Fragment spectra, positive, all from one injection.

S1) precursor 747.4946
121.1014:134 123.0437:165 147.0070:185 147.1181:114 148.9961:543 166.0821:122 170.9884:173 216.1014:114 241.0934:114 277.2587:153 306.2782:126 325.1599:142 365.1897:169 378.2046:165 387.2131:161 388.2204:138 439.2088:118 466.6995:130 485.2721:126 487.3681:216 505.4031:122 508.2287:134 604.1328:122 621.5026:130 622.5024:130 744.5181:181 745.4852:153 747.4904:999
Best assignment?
Composition C41H73NaO8P+; not identified further. Another ion of the same compound would help confirm this. tR 11.1 min.

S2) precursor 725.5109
91.0510:108 109.1046:184 123.1169:256[C9H15+] 133.1042:203 143.0808:83 151.0044:78 161.1299:161 189.1655:90 265.1534:92 265.2528:108[C18H33O+] 285.2921:110 295.1172:90 337.2786:83 403.1894:108[C19H32O7P+] 470.9247:83 551.4840:78[C38H63O2+ (C3H11O6P lost)] 554.1610:138 597.4842:87 598.4941:92 599.4567:159[C38H64O3P+ (C3H10O5 lost)] 599.5047:999[C39H67O4+ (C2H7O4P lost)] 600.5077:711[C39H68O4+•] 601.5265:115 612.8441:78 689.5134:81 721.4802:85 722.4813:189 723.5078:106
Which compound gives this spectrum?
[M+H]+ of C41H73O8P; probably CCCCCC=CCC=CCCCCCCCC(=O)OCC(COP(=O)(O)OCC)OC(=O)CCCCCCCC=CCC=CCCCCC or a near isomer. Likely class: Glycerophospholipids. (p = 0.74). tR 11.1 min.
Chance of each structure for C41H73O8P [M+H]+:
CCCCCC=CCC=CCCCCCCCC(=O)OCC(COP(=O)(O)OCC)OC(=O)CCCCCCCC=CCC=CCCCCC: 0.15
CCCCC=CCC=CCCCCCCCC(=O)OCC(COP(=O)(O)OCC)OC(=O)CCCCCCCC=CCC=CCCCCCC: 0.11
CCCC=CCC=CCCCCCCCC(=O)OCC(COP(=O)(O)OCC)OC(=O)CCCCCCCCCC=CCC=CCCCCC: 0.06
CCCCC=CCCCCCCCC(=O)OCC(COP(=O)(O)OCC)OC(=O)CCCCCCCCC=CCC=CCC=CCCCCC: 0.04
CCC=CCC=CCC=CCCCCCC(=O)OC(COC(=O)CCCCCCCCCC=CCCCCCCCC)COP(=O)(O)OCC: 0.04
something else: 0.60

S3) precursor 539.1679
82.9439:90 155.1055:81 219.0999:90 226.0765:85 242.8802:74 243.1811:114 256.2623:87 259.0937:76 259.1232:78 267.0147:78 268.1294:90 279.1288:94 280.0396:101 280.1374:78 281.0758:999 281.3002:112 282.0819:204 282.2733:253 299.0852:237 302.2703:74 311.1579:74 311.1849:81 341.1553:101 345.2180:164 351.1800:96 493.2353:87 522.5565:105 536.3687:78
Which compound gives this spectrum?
Ion formula probably C30H28NaO8+. tR 11.1 min.

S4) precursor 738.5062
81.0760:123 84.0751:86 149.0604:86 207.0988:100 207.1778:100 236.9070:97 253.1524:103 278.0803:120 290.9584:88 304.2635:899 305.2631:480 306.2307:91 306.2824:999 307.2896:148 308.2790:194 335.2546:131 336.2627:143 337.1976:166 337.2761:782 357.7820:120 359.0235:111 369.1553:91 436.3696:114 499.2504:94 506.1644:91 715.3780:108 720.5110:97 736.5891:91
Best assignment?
Ion formula probably C41H73NO8P+. tR 11.1 min.

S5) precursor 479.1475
93.0701:49[C7H9+] 199.9396:39 207.1342:35 221.0817:32 223.0519:31 223.0997:36 228.2280:39 249.0707:34 251.0698:999[C16H11O3+] 252.0703:181 253.0675:35 260.8545:44 265.1372:39 269.0806:155[C16H13O4+] 317.1773:35 342.1245:32 476.3855:35
Which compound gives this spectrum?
Composition C28H24NaO6+; not identified further. A better scan would help confirm this. (p = 0.96). tR 11.0 min.

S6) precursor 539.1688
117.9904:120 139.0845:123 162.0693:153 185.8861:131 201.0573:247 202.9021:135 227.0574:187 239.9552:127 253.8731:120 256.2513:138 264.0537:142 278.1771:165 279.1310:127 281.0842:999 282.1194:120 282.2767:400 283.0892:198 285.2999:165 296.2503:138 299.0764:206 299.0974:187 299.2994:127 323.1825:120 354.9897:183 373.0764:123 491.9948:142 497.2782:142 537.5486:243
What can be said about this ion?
Ion formula probably C30H28NaO8+. A better scan would help confirm this. Much of the strong signal is not assigned to this ion. tR 11.1 min.

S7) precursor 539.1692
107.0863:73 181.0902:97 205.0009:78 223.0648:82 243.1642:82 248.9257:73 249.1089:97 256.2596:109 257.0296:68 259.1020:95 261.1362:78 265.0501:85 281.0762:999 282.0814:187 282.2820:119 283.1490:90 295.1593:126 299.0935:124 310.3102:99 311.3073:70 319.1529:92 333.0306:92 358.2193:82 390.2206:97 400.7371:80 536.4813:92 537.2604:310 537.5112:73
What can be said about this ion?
Ion formula probably C30H28NaO8+. tR 11.1 min.

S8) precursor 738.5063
81.0681:89 101.0035:76 115.0753:94[C6H11O2+] 117.0809:74 133.1020:85[C10H13+] 196.1674:87 226.0488:112[C13H8NO3+] 227.1972:80 236.1991:112 253.1084:78 267.1572:78 282.0959:87 283.0768:74 304.2647:999[C20H34NO+] 305.2748:136 306.1906:80 306.2787:691[C20H36NO+] 319.1961:74 335.2610:282[C24H33N+•] 336.2561:150 337.2752:418 338.2851:152[C24H36N+] 377.1777:87 394.8789:83 445.2698:89[C23H42O6P+] 478.2887:80 561.4107:80 735.4961:89
Annotation?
[M+H]+ of C41H72NO8P; probably LNAPE 36:5|LNAPE 18:2/N-18:3, CCC=CCC=CCC=CCCCCCCCC(=O)NCCOP(=O)(O)OCC(O)COC(=O)CCCCCCCC=CCC=CCCCCC or a near isomer. Likely class: Glycerophospholipids. (p = 0.74). tR 11.1 min.
Chance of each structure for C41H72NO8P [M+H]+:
LNAPE 36:5|LNAPE 18:2/N-18:3, CCC=CCC=CCC=CCCCCCCCC(=O)NCCOP(=O)(O)OCC(O)COC(=O)CCCCCCCC=CCC=CCCCCC: 0.18
CCCCCC=CCC=CCC=CCCCCC(=O)NCCOP(=O)(O)OCC(O)COC(=O)CCCCCCCC=CC=CCCCCCC: 0.11
CCC=CCC=CCC=CCCCCCCCC(=O)NCCOP(=O)(O)OCC(O)COC(=O)CCCCCCCC=CC=CCCCCCC: 0.10
CCCCCC=CCC=CCC=CCCCCC(=O)NCCOP(=O)(O)OCC(O)COC(=O)CCCCCCCC=CCC=CCCCCC: 0.09
CCC=CCC=CCC=CCCCCCCCC(=O)OCC(O)COP(=O)(O)OCCNC(=O)CCCCCCCC=CCC=CCCCCC: 0.06
something else: 0.46

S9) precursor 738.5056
82.9449:109 97.1018:123[C7H13+] 123.1139:87 147.0830:106 154.9963:89 171.0998:92 190.9043:95 221.0791:131 245.0827:120[C17H11NO+•] 280.2701:95 304.2625:999[C20H34NO+] 305.2626:151 306.2208:95[C22H28N+] 306.2797:659[C20H36NO+] 307.2776:184 308.2923:206 324.1042:98 332.0319:117 335.2647:215 336.2641:198[C17H39NO3P+] 337.2779:539[C24H35N+•] 366.2630:92[C21H36NO4+] 373.1912:89[C22H30O3P+] 432.0410:89 444.8111:84 471.2066:87 489.0612:87 511.5375:84
Annotation?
Ion C41H73NO8P+, likely [M+H]+ of C41H72NO8P; structure open. Likely class: Glycerophospholipids. (p = 0.74). tR 11.1 min.
Chance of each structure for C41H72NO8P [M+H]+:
LNAPE 36:5|LNAPE 18:2/N-18:3, CCC=CCC=CCC=CCCCCCCCC(=O)NCCOP(=O)(O)OCC(O)COC(=O)CCCCCCCC=CCC=CCCCCC: 0.06
CCCCCC=CCC=CCC=CCCCCC(=O)NCCOP(=O)(O)OCC(O)COC(=O)CCCCCCCC=CCC=CCCCCC: 0.06
CCCCCC=CCC=CCC=CCCCCC(=O)OCC(O)COP(=O)(O)OCCNC(=O)CCCCCCCC=CCC=CCCCCC: 0.06
CCC=CCC=CCC=CCCCCCCCC(=O)NCCOP(=O)(O)OCC(O)COC(=O)CCCCCCCC=CC=CCCCCCC: 0.06
CCCCCC=CCC=CCC=CCCCCC(=O)NCCOP(=O)(O)OCC(O)COC(=O)CCCCCCCC=CC=CCCCCCC: 0.06
something else: 0.70

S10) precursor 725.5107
93.0710:70 99.0794:95[C6H11O+] 107.0883:72 113.1050:67 127.0150:72[C2H8O4P+] 138.0644:65 148.9970:177 174.0277:65 201.0547:64[C12H9O3+] 215.0134:76 219.0994:64 250.8074:64 267.0952:72 337.2834:105 380.9888:64 403.1895:98[C19H32O7P+] 595.4894:62 597.4886:225[C39H65O4+ (C2H9O4P lost)] 598.5067:62 599.4237:96 599.5049:999[C39H67O4+ (C2H7O4P lost)] 600.4105:70 600.5040:462 601.5153:100[C39H69O4+ (C2H5O4P lost)] 603.5410:67 722.4812:290 723.3383:74 723.5025:65
Annotation?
[M+H]+ of C41H73O8P; probably CCCCCC=CCC=CCCCCCCCC(=O)OCC(COP(=O)(O)OCC)OC(=O)CCCCCCCC=CCC=CCCCCC or a near isomer. Likely class: Glycerophospholipids. (p = 0.79). tR 11.1 min.
Chance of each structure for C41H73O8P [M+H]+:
CCC=CCC=CCC=CCCCCCCCCCC(=O)OC(COC(=O)CCCCCCCC=CCCCCCC)COP(=O)(O)OCC: 0.13
CCC=CCC=CCC=CCCCCCC(=O)OC(COC(=O)CCCCCCCCCC=CCCCCCCCC)COP(=O)(O)OCC: 0.12
CCCCCC=CCC=CCCCCCCCC(=O)OCC(COP(=O)(O)OCC)OC(=O)CCCCCCCC=CCC=CCCCCC: 0.12
CCC=CCC=CCC=CCCCCCCCC(=O)OC(COC(=O)CCCCCCCC=CCCCCCCCC)COP(=O)(O)OCC: 0.06
CCCCC=CCCCCCCCC(=O)OCC(COP(=O)(O)OCC)OC(=O)CCCCCCCCC=CCC=CCC=CCCCCC: 0.05
something else: 0.52

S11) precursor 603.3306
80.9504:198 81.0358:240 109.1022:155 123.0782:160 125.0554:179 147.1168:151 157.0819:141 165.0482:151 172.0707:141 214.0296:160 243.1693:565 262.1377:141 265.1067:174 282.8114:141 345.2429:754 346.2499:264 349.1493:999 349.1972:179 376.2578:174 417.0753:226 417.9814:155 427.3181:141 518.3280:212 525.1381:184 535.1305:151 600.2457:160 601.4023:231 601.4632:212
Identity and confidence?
Low-mass fragments fit 172.0707 C6H10N3O3+, 147.1168 C11H15+. tR 11.1 min.

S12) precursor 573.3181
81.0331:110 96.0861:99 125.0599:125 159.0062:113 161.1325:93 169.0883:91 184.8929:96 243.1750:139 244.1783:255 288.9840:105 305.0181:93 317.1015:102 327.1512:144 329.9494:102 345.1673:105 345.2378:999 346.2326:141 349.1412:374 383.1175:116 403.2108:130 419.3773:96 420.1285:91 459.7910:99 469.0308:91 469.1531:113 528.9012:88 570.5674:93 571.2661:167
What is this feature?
Low-mass fragments fit 161.1325 C12H17+, 125.0599 C7H9O2+. tR 11.1 min.

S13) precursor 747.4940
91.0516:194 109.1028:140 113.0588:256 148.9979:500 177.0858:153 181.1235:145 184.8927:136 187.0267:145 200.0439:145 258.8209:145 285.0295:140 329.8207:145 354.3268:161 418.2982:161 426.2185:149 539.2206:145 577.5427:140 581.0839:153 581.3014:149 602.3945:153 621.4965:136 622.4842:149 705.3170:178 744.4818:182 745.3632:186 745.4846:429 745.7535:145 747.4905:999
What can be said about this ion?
Composition C41H73NaO8P+; not identified further. Another ion of the same compound would help confirm this. tR 11.2 min.

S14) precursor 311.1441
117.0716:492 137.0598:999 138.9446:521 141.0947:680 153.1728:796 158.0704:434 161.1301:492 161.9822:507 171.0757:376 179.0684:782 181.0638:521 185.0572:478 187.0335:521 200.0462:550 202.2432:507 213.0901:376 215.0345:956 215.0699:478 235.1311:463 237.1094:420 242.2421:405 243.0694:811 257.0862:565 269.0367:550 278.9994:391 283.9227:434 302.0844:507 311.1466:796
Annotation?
Unassigned. tR 11.2 min.

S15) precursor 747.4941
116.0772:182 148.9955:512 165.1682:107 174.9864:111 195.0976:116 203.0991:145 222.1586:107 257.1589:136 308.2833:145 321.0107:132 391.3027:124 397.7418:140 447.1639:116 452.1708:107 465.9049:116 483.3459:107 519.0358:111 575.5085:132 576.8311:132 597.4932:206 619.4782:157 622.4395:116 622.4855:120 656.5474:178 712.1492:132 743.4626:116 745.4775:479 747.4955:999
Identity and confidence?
Ion formula probably C41H73NaO8P+. Another ion of the same compound would help confirm this. tR 11.1 min.

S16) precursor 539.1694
91.0104:97 124.0849:102 137.0579:199[C6H10NaO2+] 165.0519:100[C7H10NaO3+] 177.0862:97 179.0695:108[C10H11O3+] 179.1039:92[C9H16NaO2+] 181.0683:100 195.9820:89 222.1221:140 245.1197:92 267.0022:135 281.0783:999[C15H14NaO4+] 282.2795:191 291.1635:94 297.0707:86 299.0573:127 299.0846:207 323.1426:86[C24H19O+] 327.1517:86 364.2189:92 367.0851:100 369.8594:102 371.1083:151 470.9135:186 533.9828:132 537.2722:183 537.5363:113
Best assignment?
Ion formula probably C30H28NaO8+. A better scan would help confirm this. (p = 0.78). tR 11.1 min.

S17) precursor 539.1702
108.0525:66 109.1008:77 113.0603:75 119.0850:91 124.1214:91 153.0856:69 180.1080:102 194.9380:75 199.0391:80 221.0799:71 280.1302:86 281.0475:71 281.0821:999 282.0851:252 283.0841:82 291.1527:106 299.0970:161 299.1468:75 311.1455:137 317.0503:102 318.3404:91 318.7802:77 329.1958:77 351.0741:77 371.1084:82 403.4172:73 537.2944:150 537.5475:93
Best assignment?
Ion formula probably C30H28NaO8+. A better scan would help confirm this. tR 11.1 min.

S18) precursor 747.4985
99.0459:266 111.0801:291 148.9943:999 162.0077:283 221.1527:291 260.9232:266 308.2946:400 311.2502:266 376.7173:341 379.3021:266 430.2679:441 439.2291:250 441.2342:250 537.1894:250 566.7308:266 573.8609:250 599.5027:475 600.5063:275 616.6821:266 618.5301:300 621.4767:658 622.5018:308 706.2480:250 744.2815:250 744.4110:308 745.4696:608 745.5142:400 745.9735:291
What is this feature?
Ion formula probably C41H73NaO8P+. Another ion of the same compound would help confirm this. tR 11.1 min.

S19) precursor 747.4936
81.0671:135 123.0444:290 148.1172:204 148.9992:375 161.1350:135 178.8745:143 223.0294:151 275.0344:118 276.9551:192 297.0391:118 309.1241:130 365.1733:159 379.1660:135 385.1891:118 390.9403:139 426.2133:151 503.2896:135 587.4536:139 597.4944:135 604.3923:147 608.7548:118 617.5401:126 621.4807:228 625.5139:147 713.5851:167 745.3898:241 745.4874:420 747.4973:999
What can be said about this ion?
Ion formula probably C41H73NaO8P+. tR 11.1 min.

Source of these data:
Mass spectrometer: maXis 4G
Study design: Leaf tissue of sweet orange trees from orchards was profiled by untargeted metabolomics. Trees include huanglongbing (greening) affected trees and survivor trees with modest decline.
Run type: blank
Method: maXis 4G LC-MS
Dataset: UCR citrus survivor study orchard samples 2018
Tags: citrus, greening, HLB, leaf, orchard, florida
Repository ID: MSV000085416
